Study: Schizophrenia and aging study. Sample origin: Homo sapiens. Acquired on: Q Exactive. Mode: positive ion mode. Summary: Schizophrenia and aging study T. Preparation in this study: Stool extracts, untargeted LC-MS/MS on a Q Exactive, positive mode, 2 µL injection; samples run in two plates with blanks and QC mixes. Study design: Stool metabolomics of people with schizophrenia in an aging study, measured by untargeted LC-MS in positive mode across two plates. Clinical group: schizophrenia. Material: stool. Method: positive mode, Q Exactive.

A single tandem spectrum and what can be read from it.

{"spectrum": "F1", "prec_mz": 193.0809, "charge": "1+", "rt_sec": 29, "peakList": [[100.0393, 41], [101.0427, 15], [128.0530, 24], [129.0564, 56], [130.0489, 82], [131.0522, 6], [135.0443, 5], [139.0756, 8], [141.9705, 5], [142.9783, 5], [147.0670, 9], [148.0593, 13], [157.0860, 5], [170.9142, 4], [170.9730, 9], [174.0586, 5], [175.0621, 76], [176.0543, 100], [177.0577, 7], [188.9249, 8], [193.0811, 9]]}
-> Losses from the precursor: NH3 to 176.0543, CH3NO to 148.0593. Small ions: 100.0393 C4H6NO2+.
